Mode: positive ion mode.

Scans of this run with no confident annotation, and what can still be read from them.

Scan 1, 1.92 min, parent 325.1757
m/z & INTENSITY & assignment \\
70.066 & 3 & C4H8N+ \\
72.081 & 4 & C4H10N+ \\
82.065 & 3 & C5H8N+ \\
84.081 & 8 & C5H10N+ \\
86.097 & 9 & C5H12N+ \\
112.953 & 2 &  \\
126.055 & 2 & C6H8NO2+ \\
130.086 & 3 & C6H12NO2+ \\
192.102 & 37 & C11H14NO2+ \\
193.106 & 3 &  \\
194.118 & 9 & C11H16NO2+ \\
198.112 & 2 & C10H16NO3+ \\
210.113 & 13 & C11H16NO3+ \\
211.144 & 2 & C11H19N2O2+ \\
244.857 & 2 &  \\
255.134 & 20 & C12H19N2O4+ \\
276.132 & 2 &  \\
289.026 & 2 &  \\
308.148 & 3 & C16H22NO5+ \\
325.176 & 100 & precursor \\
Call: Tentative composition C16H25N2O5+. The call may need more than this one scan.

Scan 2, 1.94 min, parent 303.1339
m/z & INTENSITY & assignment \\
53.959 & 6 &  \\
70.066 & 25 & C4H8N+ \\
72.081 & 12 & C4H10N+ \\
84.081 & 27 & C5H10N+ \\
86.097 & 100 & C5H12N+ \\
87.044 & 6 & C4H7O2+ \\
98.097 & 8 & C6H12N+ \\
99.084 & 6 &  \\
144.102 & 48 & C7H14NO2+ \\
149.059 & 6 &  \\
157.133 & 53 &  \\
185.129 & 8 &  \\
195.092 & 85 & C13H11N2+ \\
275.043 & 26 &  \\
285.123 & 82 & C16H17N2O3+ \\
303.135 & 47 & precursor \\
Call: Tentatively Aspergillspin B, OCC(O)C(O)CC(O)c1nccc2c1[nH]c1ccccc12 (C16H18N2O4, [M+H]+).
Candidates for C16H18N2O4 [M+H]+, with the chance of each: 0.59 Aspergillspin B, OCC(O)C(O)CC(O)c1nccc2c1[nH]c1ccccc12; 0.41 not listed

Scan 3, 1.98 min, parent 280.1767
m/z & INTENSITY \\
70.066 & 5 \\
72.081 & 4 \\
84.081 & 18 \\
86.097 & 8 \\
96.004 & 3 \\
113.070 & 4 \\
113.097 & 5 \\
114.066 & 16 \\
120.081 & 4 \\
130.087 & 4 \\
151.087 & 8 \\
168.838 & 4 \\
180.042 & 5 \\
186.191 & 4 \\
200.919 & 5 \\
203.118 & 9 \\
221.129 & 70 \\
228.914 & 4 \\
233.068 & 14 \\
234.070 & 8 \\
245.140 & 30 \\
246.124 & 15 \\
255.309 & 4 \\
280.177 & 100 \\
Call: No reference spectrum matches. Tentative formulas, best first: C13H22N5O2+ (63% of fragment height). Neutral losses: H2O + NH3 to 245.140. Small ions: 151.087 C8H11N2O+, 130.087 C6H12NO2+, 114.066 C4H8N3O+, 86.097 C5H12N+, 84.081 C5H10N+, 72.081 C4H10N+, 70.066 C4H8N+.

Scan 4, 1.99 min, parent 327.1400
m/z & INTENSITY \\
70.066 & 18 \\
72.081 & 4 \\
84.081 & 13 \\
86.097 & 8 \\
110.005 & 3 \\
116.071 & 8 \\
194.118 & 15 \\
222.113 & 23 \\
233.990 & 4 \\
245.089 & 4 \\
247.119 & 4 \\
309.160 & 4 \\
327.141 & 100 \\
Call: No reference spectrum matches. No formula scored well. Small ions: 116.071 C5H10NO2+, 86.097 C5H12N+, 84.081 C5H10N+, 72.081 C4H10N+, 70.066 C4H8N+.

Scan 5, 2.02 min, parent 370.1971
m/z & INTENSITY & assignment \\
51.075 & 4 &  \\
70.066 & 23 & C4H8N+ \\
84.081 & 16 & C5H10N+ \\
86.013 & 4 &  \\
86.097 & 9 & C5H12N+ \\
95.060 & 5 & C5H7N2+ \\
104.024 & 4 &  \\
108.026 & 4 &  \\
110.072 & 24 & C5H8N3+ \\
116.070 & 5 & C5H10NO2+ \\
160.821 & 4 &  \\
164.071 & 5 & C9H10NO2+ \\
213.026 & 4 &  \\
221.121 & 4 &  \\
231.189 & 4 &  \\
232.103 & 4 &  \\
267.922 & 4 &  \\
306.184 & 4 &  \\
324.191 & 44 & C16H26N3O4+ \\
325.193 & 5 &  \\
361.357 & 5 &  \\
370.198 & 100 & precursor \\
Call: C17H28N3O6+; most likely C17H27N3O6 as [M+H]+. No structure assigned. Likely class: Carboxylic acids and derivatives.
Candidates for C17H27N3O6 [M+H]+, with the chance of each: 0.09 O=C(O)CCCCCCCCC(O)C(=O)NC(Cc1cnc[nH]1)C(=O)O (in silico); 0.05 O=C(O)CCCCCCCC(O)CC(=O)NC(Cc1cnc[nH]1)C(=O)O (in silico); 0.86 not listed

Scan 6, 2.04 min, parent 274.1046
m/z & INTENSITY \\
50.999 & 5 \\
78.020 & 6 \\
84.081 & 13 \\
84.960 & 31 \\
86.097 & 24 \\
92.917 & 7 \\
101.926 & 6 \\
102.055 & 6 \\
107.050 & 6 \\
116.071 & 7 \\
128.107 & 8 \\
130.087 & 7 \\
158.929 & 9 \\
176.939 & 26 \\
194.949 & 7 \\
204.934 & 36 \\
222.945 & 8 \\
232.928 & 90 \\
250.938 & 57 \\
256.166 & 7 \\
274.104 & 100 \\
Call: Composition C13H17NNaO4+; not identified further. Another ion of the same compound would help confirm this. Much of the strong signal is not assigned to this ion.

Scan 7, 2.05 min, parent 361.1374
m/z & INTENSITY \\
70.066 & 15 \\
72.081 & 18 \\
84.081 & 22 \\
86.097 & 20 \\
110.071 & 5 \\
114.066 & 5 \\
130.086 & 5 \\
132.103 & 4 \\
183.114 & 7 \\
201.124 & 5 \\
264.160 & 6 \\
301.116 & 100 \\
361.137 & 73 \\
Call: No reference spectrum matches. Tentative formulas, best first: C16H22N2NaO6+ (91% of fragment height). Neutral losses: C2H4O2 to 301.116. Small ions: 86.097 C5H12N+, 84.081 C5H10N+, 72.081 C4H10N+, 70.066 C4H8N+.

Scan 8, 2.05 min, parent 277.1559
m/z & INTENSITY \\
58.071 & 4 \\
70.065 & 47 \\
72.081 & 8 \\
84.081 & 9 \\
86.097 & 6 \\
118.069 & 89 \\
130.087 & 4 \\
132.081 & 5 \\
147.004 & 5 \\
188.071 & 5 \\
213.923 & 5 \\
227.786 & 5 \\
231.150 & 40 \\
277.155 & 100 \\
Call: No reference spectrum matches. No formula scored well. Neutral losses: CH2O2 to 231.150. Small ions: 132.081 C9H10N+, 86.097 C5H12N+, 84.081 C5H10N+, 72.081 C4H10N+, 70.065 C4H8N+.

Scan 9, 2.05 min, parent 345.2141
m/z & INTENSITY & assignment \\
70.066 & 34 & C4H8N+ \\
72.081 & 47 & C4H10N+ \\
84.081 & 85 & C5H10N+ \\
86.096 & 100 & C5H12N+ \\
98.097 & 51 & C6H12N+ \\
110.072 & 9 & C5H8N3+ \\
116.071 & 11 & C5H10NO2+ \\
118.087 & 7 & C5H12NO2+ \\
128.071 & 13 & C6H10NO2+ \\
130.086 & 8 & C6H12NO2+ \\
132.103 & 10 &  \\
141.102 & 12 & C7H13N2O+ \\
142.087 & 56 & C7H12NO2+ \\
155.119 & 8 & C8H15N2O+ \\
156.078 & 8 &  \\
159.113 & 48 & C7H15N2O2+ \\
161.128 & 7 & C7H17N2O2+ \\
183.114 & 11 & C9H15N2O2+ \\
186.124 & 79 & C8H16N3O2+ \\
200.140 & 32 & C9H18N3O2+ \\
214.119 & 14 & C9H16N3O3+ \\
250.044 & 7 &  \\
265.074 & 15 &  \\
304.813 & 8 &  \\
Call: C15H29N4O5+; most likely C15H28N4O5 as [M+H]+. No structure assigned. A better scan would help confirm this.
Candidates for C15H28N4O5 [M+H]+, with the chance of each: 0.13 Val-Asn-Ile, CCC(C)C(NC(=O)C(CC(N)=O)NC(=O)C(N)C(C)C)C(=O)O; 0.03 Val-Asn-Leu, CC(C)CC(NC(=O)C(CC(N)=O)NC(=O)C(N)C(C)C)C(=O)O; 0.84 not listed

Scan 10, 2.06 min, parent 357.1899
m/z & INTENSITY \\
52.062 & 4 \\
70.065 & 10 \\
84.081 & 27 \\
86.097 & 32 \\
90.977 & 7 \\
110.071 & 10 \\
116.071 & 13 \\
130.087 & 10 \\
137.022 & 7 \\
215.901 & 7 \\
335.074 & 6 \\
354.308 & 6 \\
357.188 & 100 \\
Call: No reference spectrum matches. No formula scored well. Small ions: 130.087 C6H12NO2+, 116.071 C5H10NO2+, 110.071 C5H8N3+, 86.097 C5H12N+, 84.081 C5H10N+, 70.065 C4H8N+.

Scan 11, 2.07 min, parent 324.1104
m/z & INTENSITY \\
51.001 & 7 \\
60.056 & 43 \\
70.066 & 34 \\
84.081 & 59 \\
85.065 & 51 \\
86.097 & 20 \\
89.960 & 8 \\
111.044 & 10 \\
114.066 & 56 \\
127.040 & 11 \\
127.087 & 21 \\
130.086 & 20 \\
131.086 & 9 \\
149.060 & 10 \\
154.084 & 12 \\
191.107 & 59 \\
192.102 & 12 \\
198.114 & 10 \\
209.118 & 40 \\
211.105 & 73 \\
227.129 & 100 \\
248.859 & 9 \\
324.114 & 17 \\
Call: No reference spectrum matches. No formula scored well. Small ions: 131.086 C10H11+, 130.086 C6H12NO2+, 127.087 C6H11N2O+, 127.040 C6H7O3+, 114.066 C4H8N3O+, 86.097 C5H12N+, 85.065 C5H9O+, 84.081 C5H10N+, 70.066 C4H8N+.

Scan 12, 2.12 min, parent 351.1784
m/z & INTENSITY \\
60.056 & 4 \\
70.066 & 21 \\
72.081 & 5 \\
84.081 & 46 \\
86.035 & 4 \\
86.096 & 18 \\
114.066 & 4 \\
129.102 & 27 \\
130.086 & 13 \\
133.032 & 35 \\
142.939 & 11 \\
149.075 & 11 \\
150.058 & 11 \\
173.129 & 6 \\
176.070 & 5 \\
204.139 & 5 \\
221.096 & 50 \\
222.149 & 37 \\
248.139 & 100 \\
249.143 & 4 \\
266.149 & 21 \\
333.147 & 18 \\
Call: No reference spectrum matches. No formula scored well. Small ions: 173.129 C8H17N2O2+, 130.086 C6H12NO2+, 129.102 C6H13N2O+, 86.096 C5H12N+, 84.081 C5H10N+, 70.066 C4H8N+.

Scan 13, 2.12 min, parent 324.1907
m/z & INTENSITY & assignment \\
56.033 & 4 &  \\
60.056 & 11 &  \\
70.065 & 28 & C4H8N+ \\
72.081 & 7 & C4H10N+ \\
84.081 & 48 & C5H10N+ \\
85.065 & 7 & C5H9O+ \\
86.097 & 21 & C5H12N+ \\
93.070 & 6 & C7H9+ \\
110.071 & 9 & C5H8N3+ \\
111.044 & 5 & C6H7O2+ \\
112.052 & 5 & C4H6N3O+ \\
114.066 & 19 & C4H8N3O+ \\
116.070 & 6 &  \\
127.087 & 7 & C6H11N2O+ \\
130.086 & 6 & C6H12NO2+ \\
154.085 & 7 & C6H13NNaO2+ \\
163.112 & 6 & C11H15O+ \\
191.108 & 8 & C12H15O2+ \\
192.102 & 6 & C11H14NO2+ \\
211.106 & 29 & C8H16N2NaO3+ \\
225.121 & 11 & C9H18N2NaO3+ \\
227.128 & 29 & C12H19O4+ \\
306.180 & 6 & C14H25N3NaO3+ \\
307.151 & 10 &  \\
324.188 & 100 & precursor \\
Call: C14H27N3NaO4+; most likely C14H27N3O4 as [M+Na]+. No structure assigned. A better scan would help confirm this.
Candidates for C14H27N3O4 [M+Na]+, with the chance of each: 0.07 Leu-Ala-Val, CC(C)CC(N)C(=O)NC(C)C(=O)NC(C(=O)O)C(C)C; 0.06 Ile-Ala-Val, CCC(C)C(N)C(=O)NC(C)C(=O)NC(C(=O)O)C(C)C; 0.05 Ala-Leu-Val, CC(C)CC(NC(=O)C(C)N)C(=O)NC(C(=O)O)C(C)C; 0.04 Ala-Ile-Val, CCC(C)C(NC(=O)C(C)N)C(=O)NC(C(=O)O)C(C)C; 0.78 not listed

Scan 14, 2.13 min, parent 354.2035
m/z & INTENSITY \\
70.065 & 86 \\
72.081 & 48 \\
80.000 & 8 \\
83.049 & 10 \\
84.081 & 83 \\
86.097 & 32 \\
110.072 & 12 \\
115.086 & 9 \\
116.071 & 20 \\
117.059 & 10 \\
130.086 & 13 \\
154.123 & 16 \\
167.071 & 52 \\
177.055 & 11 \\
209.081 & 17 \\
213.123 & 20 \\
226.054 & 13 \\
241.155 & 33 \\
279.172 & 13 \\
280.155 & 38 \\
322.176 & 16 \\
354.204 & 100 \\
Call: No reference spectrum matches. No formula scored well. Neutral losses: C2H5NO2 to 279.172. Small ions: 154.123 C9H16NO+, 116.071 C5H10NO2+, 115.086 C5H11N2O+, 86.097 C5H12N+, 84.081 C5H10N+, 83.049 C5H7O+, 72.081 C4H10N+, 70.065 C4H8N+.

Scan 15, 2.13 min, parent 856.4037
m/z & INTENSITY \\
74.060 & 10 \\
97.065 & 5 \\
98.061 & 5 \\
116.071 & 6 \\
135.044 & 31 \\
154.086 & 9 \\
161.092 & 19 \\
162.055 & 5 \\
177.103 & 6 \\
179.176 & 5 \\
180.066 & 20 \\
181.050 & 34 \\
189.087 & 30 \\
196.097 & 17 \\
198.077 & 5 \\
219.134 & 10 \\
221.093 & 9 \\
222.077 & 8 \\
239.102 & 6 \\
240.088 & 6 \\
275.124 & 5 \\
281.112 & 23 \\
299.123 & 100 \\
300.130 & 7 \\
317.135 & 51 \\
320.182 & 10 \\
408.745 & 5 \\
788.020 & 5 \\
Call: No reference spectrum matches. No formula scored well. Small ions: 161.092 C6H13N2O3+, 116.071 C5H10NO2+, 98.061 C5H8NO+, 74.060 C3H8NO+.

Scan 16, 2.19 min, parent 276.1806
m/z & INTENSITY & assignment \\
70.066 & 5 & C4H8N+ \\
84.081 & 8 & C5H10N+ \\
86.097 & 7 & C5H12N+ \\
198.149 & 15 & C11H20NO2+ \\
216.160 & 100 & C11H22NO3+ \\
248.024 & 4 &  \\
266.034 & 22 &  \\
276.181 & 40 & precursor \\
Call: C13H26NO5+; most likely C13H25NO5 as [M+H]+. No structure assigned.

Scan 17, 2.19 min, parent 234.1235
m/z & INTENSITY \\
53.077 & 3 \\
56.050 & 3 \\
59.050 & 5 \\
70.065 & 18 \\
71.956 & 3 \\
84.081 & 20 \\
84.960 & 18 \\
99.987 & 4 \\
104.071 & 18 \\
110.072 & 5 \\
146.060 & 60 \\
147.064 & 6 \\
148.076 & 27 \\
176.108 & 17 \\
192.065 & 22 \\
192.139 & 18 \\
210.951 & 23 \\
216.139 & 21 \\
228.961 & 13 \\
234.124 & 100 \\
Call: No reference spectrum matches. No formula scored well. Small ions: 104.071 C4H10NO2+, 84.081 C5H10N+, 70.065 C4H8N+, 59.050 C3H7O+, 56.050 C3H6N+.

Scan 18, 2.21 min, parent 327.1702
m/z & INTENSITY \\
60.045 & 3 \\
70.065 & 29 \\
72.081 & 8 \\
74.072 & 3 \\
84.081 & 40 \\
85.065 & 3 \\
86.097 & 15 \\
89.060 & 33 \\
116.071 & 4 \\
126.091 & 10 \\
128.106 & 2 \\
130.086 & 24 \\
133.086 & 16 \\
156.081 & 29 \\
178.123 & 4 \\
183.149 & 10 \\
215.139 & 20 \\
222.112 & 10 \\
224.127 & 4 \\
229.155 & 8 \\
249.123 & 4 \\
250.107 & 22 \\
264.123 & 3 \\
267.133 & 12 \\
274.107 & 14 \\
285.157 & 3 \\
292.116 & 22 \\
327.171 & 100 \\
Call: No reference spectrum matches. No formula scored well. Neutral losses: C6H6 to 249.123. Small ions: 156.081 C11H10N+, 133.086 C6H13O3+, 130.086 C6H12NO2+, 116.071 C5H10NO2+, 89.060 C4H9O2+, 86.097 C5H12N+, 85.065 C5H9O+, 84.081 C5H10N+, 74.072 C2H8N3+, 72.081 C4H10N+, 70.065 C4H8N+, 60.045 C2H6NO+.

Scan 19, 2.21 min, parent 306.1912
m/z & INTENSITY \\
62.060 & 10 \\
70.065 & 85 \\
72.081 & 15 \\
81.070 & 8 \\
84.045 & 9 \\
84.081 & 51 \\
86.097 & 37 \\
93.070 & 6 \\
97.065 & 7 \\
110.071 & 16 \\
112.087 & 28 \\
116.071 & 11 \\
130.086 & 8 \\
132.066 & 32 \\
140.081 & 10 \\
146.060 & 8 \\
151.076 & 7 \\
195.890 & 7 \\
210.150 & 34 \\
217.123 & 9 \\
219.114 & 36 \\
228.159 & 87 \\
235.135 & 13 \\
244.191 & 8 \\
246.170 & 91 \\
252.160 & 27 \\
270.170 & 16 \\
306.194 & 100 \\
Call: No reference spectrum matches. Tentative formulas, best first: C14H28NO6+ (79% of fragment height). Under C14H28NO6+: assigned ions: 270.170 C14H24NO4+, 252.160 C14H22NO3+, 246.170 C12H24NO4+, 244.191 C13H26NO3+, 228.159 C12H22NO3+, 217.123 C14H17O2+, 210.150 C12H20NO2+, 151.076 C9H11O2+, 97.065 C6H9O+, 93.070 C7H9+, 81.070 C6H9+. Neutral losses: 2 H2O to 270.170, 3 H2O to 252.160, C2H4O2 to 246.170.
